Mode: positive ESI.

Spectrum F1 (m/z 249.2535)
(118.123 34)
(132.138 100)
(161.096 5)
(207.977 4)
Small ions: 132.138 C7H18NO+, 118.123 C6H16NO+. Eluted at 77.9 min.

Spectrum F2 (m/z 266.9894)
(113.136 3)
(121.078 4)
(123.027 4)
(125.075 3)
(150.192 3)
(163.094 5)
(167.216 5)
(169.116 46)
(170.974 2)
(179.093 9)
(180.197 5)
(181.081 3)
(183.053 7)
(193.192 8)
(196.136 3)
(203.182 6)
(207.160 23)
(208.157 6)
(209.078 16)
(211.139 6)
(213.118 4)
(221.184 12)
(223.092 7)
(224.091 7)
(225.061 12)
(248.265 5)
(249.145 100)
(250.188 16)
Reads as inorganic or metal-containing ion. A better scan would help confirm this. Eluted at 78.0 min.

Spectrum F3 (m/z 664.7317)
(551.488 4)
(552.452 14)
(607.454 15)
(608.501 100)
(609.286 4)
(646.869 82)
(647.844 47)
Reads as inorganic or metal-containing ion. A better scan would help confirm this. Eluted at 78.0 min.

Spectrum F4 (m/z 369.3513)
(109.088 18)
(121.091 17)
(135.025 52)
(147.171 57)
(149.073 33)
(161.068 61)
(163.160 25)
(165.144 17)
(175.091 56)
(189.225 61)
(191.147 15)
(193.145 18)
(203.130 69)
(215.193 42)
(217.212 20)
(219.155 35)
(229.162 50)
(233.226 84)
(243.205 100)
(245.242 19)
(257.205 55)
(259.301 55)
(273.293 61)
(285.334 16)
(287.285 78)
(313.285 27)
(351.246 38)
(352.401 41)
Ion formula C27H45+; adduct and structure open. A better scan would help confirm this. Some main peaks are unassigned, so the spectrum may be mixed. Eluted at 78.3 min.

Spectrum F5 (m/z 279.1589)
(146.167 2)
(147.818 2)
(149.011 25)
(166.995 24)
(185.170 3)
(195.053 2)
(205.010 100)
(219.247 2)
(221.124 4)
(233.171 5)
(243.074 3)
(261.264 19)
Ion formula C16H23O4+; adduct and structure open. A better scan would help confirm this. Some main peaks are unassigned, so the spectrum may be mixed. Eluted at 78.3 min.

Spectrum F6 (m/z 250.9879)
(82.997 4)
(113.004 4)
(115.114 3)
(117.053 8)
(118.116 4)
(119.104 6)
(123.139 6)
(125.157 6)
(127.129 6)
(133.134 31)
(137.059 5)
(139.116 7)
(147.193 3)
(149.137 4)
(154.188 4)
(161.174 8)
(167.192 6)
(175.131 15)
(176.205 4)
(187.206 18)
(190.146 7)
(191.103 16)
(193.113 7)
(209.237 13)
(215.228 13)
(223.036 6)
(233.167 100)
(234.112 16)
Reads as inorganic or metal-containing ion. A better scan would help confirm this. Eluted at 78.4 min.

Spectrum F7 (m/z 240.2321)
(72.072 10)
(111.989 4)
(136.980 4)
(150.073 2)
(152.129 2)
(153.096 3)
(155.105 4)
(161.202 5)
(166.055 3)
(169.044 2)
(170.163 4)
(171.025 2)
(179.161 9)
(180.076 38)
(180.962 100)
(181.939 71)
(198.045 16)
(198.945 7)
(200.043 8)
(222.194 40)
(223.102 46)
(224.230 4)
Best ion formula, uncertain: C15H30NO+. Some main peaks are unassigned, so the spectrum may be mixed. Eluted at 78.5 min.

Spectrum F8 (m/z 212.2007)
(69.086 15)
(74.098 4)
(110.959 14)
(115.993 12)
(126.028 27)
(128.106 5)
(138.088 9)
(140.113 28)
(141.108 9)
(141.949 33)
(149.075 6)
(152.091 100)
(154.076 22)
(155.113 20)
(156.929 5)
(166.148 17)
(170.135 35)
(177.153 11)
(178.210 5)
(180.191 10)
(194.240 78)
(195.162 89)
Best ion formula, uncertain: C13H26NO+. Some main peaks are unassigned, so the spectrum may be mixed. Eluted at 78.6 min.

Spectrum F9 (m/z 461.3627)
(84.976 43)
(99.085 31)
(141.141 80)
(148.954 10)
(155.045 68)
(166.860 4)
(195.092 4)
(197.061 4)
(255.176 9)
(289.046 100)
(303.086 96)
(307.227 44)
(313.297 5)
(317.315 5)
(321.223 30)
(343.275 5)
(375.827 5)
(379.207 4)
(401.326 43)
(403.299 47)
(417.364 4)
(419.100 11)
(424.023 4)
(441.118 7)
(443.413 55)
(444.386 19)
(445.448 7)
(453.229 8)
Ion formula C29H49O4+; adduct and structure open. A better scan would help confirm this. Some main peaks are unassigned, so the spectrum may be mixed. Eluted at 78.6 min.

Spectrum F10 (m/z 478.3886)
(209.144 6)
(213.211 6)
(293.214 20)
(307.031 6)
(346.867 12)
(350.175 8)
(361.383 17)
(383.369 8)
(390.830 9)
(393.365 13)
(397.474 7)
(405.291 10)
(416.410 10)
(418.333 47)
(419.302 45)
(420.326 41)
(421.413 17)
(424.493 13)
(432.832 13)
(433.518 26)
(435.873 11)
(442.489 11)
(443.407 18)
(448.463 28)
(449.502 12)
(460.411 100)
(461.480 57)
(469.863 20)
Best ion formula, uncertain: C29H52NO4+. Some main peaks are unassigned, so the spectrum may be mixed. Eluted at 78.7 min.

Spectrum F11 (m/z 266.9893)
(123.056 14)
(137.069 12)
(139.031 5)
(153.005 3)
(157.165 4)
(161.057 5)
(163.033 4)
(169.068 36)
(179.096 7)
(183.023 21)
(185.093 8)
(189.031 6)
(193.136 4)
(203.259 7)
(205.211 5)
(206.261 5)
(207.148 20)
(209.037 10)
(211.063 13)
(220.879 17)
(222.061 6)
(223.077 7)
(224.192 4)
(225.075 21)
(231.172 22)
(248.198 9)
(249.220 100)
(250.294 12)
Reads as inorganic or metal-containing ion. A better scan would help confirm this. Eluted at 79.0 min.

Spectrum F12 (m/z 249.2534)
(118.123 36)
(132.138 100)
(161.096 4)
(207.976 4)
Small ions: 132.138 C7H18NO+, 118.123 C6H16NO+. Eluted at 79.0 min.

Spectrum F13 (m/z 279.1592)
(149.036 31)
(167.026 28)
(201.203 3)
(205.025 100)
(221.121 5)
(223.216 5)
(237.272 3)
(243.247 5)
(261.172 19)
Ion formula C16H23O4+; adduct and structure open. A better scan would help confirm this. Some main peaks are unassigned, so the spectrum may be mixed. Eluted at 79.3 min.

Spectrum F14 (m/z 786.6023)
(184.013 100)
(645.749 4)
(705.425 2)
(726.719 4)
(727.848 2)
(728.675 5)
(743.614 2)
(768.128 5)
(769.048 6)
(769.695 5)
Best ion formula, uncertain: C44H85NO8P+. A better scan would help confirm this. Eluted at 79.4 min.

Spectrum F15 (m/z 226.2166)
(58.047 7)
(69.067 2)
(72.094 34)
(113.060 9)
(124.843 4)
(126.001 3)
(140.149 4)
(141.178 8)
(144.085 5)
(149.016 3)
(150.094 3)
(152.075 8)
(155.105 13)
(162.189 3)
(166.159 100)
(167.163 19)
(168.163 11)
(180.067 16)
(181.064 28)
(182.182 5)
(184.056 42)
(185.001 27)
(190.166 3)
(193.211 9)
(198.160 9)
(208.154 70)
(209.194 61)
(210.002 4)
Best ion formula, uncertain: C14H28NO+. Some main peaks are unassigned, so the spectrum may be mixed. Eluted at 79.5 min.

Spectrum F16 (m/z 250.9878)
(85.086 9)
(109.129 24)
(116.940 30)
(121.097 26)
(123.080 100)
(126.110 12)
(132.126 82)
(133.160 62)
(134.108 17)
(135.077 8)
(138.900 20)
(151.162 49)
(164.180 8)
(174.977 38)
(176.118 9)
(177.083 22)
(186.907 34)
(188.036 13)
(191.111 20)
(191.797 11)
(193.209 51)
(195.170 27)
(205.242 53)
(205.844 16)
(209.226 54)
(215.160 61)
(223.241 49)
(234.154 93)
Reads as inorganic or metal-containing ion. A better scan would help confirm this. Eluted at 79.5 min.

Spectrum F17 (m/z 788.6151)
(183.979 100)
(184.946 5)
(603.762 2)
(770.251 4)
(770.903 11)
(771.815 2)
A weak lead: PC 36:1, C44H86NO8P, [M+H]+. Eluted at 79.5 min.

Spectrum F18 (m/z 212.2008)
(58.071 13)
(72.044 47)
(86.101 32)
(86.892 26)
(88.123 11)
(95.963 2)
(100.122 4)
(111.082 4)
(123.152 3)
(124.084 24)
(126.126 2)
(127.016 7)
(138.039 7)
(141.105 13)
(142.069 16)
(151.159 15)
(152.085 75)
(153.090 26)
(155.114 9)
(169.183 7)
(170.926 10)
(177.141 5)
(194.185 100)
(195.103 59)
Best ion formula, uncertain: C13H26NO+. Some main peaks are unassigned, so the spectrum may be mixed. Eluted at 79.6 min.

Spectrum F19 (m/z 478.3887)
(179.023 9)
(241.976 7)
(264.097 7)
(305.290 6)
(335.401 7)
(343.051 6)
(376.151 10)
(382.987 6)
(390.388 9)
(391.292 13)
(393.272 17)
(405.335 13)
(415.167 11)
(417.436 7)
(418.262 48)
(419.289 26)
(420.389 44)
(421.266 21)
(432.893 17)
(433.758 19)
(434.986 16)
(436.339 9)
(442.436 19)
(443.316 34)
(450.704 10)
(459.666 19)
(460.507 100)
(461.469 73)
Best ion formula, uncertain: C29H52NO4+. A better scan would help confirm this. Some main peaks are unassigned, so the spectrum may be mixed. Eluted at 79.8 min.

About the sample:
Organism: Homo sapiens
Acquired on: LTQ Orbitrap Velos
Method: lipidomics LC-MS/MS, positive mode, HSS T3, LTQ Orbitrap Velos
Material: primary lung fibroblasts
Time: 36 h
Treatment: mock infection (no virus)
Title: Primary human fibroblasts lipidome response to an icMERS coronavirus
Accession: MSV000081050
